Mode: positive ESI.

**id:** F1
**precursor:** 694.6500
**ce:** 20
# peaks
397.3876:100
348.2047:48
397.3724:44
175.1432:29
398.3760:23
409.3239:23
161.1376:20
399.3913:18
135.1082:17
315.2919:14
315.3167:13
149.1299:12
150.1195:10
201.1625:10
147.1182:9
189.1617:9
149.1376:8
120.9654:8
Tentative composition C47H84NO2+. Retention time: 9.7 min.
Fragment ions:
  147.1182: C11H15+
  201.1625: C15H21+
  398.3760: C28H48N+

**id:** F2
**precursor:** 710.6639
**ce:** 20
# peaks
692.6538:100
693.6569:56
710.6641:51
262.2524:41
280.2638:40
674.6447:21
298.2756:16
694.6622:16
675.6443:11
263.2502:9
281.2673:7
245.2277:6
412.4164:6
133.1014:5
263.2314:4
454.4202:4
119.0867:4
Likely formula C44H87NO5 ([M+H]+, ion C44H88NO5+). Likely class: Sphingolipids. Retention time: 6.4 min.
Fragment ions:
  119.0867: C9H11+
  133.1014: C10H13+
  245.2277: C18H29+
  262.2524: C18H32N+
  280.2638: C18H34NO+
  298.2756: C18H36NO2+
  412.4164: C26H54NO2+
  674.6447: C44H84NO3+ (2 H2O lost)
  692.6538: C44H86NO4+ (H2O lost)
  710.6641: precursor

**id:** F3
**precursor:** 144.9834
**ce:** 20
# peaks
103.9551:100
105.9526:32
Likely inorganic or metal-containing ion. Retention time: 13.5 min.

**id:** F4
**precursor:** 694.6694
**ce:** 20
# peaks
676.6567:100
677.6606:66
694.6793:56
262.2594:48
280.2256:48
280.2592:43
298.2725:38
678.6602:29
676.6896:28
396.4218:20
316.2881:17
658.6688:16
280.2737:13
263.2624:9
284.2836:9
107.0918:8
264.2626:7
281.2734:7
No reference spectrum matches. Formula: undetermined. Neutral losses: H2O to 676.6567. Retention time: 6.7 min.

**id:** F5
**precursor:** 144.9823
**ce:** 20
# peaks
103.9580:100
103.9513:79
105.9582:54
Likely inorganic or metal-containing ion. Retention time: 13.4 min.

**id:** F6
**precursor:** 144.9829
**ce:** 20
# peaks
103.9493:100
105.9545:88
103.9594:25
Likely inorganic or metal-containing ion. Retention time: 13.4 min.

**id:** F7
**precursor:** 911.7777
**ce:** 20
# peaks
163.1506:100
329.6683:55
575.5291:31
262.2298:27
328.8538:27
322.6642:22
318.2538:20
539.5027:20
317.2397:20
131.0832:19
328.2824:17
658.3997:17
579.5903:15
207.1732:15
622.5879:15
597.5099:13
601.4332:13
Ion formula C57H103N2O6+; adduct and structure open. This ion alone may not settle the call. Much of the strong signal is not assigned to this ion. Retention time: 8.2 min.

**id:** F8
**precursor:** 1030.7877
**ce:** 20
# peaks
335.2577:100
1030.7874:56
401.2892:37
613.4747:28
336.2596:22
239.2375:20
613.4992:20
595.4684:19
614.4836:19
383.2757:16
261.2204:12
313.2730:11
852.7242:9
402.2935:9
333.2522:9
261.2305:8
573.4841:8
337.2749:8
Tentative composition C61H108NO11+. This ion alone may not settle the call. Retention time: 6.5 min.
Fragment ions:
  239.2375: C16H31O+
  261.2204: C18H29O+
  313.2730: C19H37O3+
  335.2577: C21H35O3+
  337.2749: C21H37O3+
  401.2892: C22H41O6+
  573.4841: C37H65O4+
  595.4684: C39H63O4+
  613.4992: C36H69O7+
  614.4836: C38H64NO5+
  1030.7874: precursor

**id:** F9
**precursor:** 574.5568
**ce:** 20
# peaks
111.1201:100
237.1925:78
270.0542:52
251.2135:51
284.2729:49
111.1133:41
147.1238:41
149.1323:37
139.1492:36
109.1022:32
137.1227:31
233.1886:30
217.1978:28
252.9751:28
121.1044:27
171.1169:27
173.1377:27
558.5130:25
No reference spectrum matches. Formula: undetermined. Fragments with one fitting formula: 147.1238 C5H15N4O+, 139.1492 C10H19+, 109.1022 C8H13+. Retention time: 7.1 min.

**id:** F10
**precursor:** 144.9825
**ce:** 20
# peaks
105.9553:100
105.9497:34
Tentative composition C5H2N2NaS+. This scan alone may not settle the call. Much of the strong signal is not assigned to this ion. Retention time: 13.4 min.

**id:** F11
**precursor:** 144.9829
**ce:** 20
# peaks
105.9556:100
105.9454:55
Tentative composition C5H2N2NaS+. This scan alone may not settle the call. Much of the strong signal is not assigned to this ion. Retention time: 13.4 min.

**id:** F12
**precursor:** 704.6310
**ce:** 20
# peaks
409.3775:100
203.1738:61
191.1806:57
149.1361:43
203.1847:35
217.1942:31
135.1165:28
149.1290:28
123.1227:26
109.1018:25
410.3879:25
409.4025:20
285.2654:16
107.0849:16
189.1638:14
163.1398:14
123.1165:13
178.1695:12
Tentative composition C48H82NO2+. Much of the strong signal is not assigned to this ion. Retention time: 9.0 min.

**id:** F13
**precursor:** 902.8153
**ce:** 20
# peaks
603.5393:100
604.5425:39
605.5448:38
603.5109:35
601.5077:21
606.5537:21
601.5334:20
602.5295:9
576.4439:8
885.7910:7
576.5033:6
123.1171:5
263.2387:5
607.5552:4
Ion formula C57H108NO6+; adduct and structure open. This scan alone may not settle the call. Retention time: 9.3 min.
Fragment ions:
  123.1171: C9H15+
  263.2387: C18H31O+
  576.5033: C36H66NO4+
  603.5393: C39H71O4+
  605.5448: C39H73O4+
  885.7910: C57H105O6+ (NH3 lost)

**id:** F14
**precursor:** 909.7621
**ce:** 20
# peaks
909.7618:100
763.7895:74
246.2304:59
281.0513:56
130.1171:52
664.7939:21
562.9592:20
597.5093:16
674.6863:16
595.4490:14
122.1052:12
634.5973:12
Tentative composition C57H101N2O6+. This ion alone may not settle the call. Retention time: 8.0 min.
Fragment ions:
  595.4490: C37H59N2O4+
  597.5093: C36H69O6+
  634.5973: C44H76NO+
  674.6863: C45H88NO2+
  909.7618: precursor

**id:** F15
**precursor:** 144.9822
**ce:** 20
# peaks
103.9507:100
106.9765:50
Tentative composition C5H2N2NaS+. This scan alone may not settle the call. Much of the strong signal is not assigned to this ion. Retention time: 13.5 min.

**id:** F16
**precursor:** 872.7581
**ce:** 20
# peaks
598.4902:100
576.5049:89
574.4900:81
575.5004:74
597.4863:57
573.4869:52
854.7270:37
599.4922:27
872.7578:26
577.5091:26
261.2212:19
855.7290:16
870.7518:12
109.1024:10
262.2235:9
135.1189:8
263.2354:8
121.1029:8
Tentative composition C55H100NO6+. What was isolated is the M+2 isotope of that ion. Retention time: 8.2 min.

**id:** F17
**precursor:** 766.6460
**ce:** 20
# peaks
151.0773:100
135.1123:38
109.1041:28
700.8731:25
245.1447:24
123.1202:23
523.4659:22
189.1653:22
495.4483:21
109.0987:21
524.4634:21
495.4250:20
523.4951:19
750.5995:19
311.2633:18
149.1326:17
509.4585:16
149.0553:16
Tentative composition C53H84NO2+. This scan alone may not settle the call. Much of the strong signal is not assigned to this ion. Retention time: 8.1 min.

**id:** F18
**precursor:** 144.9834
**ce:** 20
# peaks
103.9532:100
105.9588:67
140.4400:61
Tentative composition C5H2N2NaS+. This scan alone may not settle the call. Much of the strong signal is not assigned to this ion. Retention time: 13.5 min.

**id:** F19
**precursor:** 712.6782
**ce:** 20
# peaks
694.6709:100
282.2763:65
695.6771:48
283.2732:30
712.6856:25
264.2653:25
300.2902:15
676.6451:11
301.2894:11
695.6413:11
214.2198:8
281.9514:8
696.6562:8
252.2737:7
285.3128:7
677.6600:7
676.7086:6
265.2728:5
Likely formula C44H89NO5 ([M+H]+, ion C44H90NO5+). This scan alone may not settle the call. Retention time: 6.6 min.
Fragment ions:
  285.3128: C19H41O+
  300.2902: C18H38NO2+
  301.2894: C22H37+
  694.6709: C44H88NO4+ (H2O lost)
  696.6562: C43H86NO5+ (CH4 lost)
  712.6856: precursor

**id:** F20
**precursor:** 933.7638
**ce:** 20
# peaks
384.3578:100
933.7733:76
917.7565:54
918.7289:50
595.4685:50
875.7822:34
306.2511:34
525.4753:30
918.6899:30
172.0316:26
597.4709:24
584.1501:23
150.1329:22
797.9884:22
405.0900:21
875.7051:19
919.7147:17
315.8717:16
Ion formula C59H101N2O6+; adduct and structure open. This ion alone may not settle the call. Retention time: 7.7 min.

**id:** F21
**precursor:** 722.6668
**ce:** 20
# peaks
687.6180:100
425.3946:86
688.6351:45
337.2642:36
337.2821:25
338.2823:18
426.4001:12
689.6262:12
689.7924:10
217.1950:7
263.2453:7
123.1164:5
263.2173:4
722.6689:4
Ion formula C45H88NO5+; adduct and structure open. Retention time: 7.3 min.

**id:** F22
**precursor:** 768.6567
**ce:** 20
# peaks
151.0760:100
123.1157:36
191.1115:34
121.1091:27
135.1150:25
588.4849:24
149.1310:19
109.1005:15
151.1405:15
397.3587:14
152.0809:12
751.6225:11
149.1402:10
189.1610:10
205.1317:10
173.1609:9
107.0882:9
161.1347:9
Likely formula C53H82O2 ([M+NH4]+, ion C53H86NO2+). Likely class: Prenol lipids. This scan alone may not settle the call. Retention time: 7.4 min.
Possible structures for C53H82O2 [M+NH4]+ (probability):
  0.23 plastochromanol 8, CC(C)=CCCC(C)=CCCC(C)=CCCC(C)=CCCC(C)=CCCC(C)=CCCC(C)=CCCC(C)=CCCC1(C)CCc2cc(O)c(C)c(C)c2O1
  0.10 plastoquinol-9, CC(C)=CCCC(C)=CCCC(C)=CCCC(C)=CCCC(C)=CCCC(C)=CCCC(C)=CCCC(C)=CCCC(C)=CCc1cc(O)c(C)c(C)c1O
  0.67 none of these
Fragment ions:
  109.1005: C8H13+
  123.1157: C9H15+
  149.1310: C11H17+
  151.0760: C9H11O2+

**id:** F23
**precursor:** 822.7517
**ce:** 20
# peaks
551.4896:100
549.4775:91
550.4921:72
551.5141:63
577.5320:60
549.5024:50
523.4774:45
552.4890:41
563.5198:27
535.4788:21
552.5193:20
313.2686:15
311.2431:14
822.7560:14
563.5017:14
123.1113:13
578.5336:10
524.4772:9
Tentative composition C51H100NO6+. Retention time: 8.7 min.
Fragment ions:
  523.4774: C33H63O4+
  563.5017: C36H67O4+
  822.7560: precursor

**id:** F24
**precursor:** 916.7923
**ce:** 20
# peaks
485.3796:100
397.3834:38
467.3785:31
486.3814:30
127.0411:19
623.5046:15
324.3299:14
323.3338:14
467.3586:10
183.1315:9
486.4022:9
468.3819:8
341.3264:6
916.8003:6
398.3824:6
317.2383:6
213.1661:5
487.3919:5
Tentative composition C57H106NO7+. This scan alone may not settle the call. Retention time: 7.8 min.
Fragment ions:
  323.3338: C22H43O+
  397.3834: C29H49+
  487.3919: C35H51O+
  916.8003: precursor

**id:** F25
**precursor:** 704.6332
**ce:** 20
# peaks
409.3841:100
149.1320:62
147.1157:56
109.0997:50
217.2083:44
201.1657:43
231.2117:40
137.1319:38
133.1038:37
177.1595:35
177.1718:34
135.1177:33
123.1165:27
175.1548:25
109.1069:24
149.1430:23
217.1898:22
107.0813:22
Likely formula C48H78O2 ([M+NH4]+, ion C48H82NO2+). Retention time: 7.8 min.
Possible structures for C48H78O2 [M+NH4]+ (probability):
  0.21 CCCCCC=CCC=CCC=CCCCCCCC(=O)OC1CCC2(C)C(=CCC3C2CCC2(C)C(C(C)C=CC(C)C(C)C)CCC32)C1
  0.07 CCC=CCC=CCC=CCC=CCCCCCC(=O)OC1CCC2(C)C(=CCC3C2CCC2(C)C(C(C)CCC(CC)C(C)C)CCC32)C1
  0.03 CCC=CCC=CCC=CCCCCCCCCC(=O)OC1CCC2(C)C(=CCC3C2CCC2(C)C(C(C)C=CC(CC)C(C)C)CCC32)C1
  0.69 none of these
Fragment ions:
  109.0997: C8H13+
  123.1165: C9H15+
  135.1177: C10H15+
  137.1319: C10H17+
  147.1157: C11H15+
  149.1320: C11H17+
  201.1657: C15H21+
  231.2117: C17H27+
  409.3841: C30H49+

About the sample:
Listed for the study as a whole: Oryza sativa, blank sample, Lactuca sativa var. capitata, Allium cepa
Mass spectrometer: Waters Xevo G2 Q-Tof
Run details: tissue: fruit storage parenchyma(fruit flesh); organism: Cucurbita pepo var. melopepo
Data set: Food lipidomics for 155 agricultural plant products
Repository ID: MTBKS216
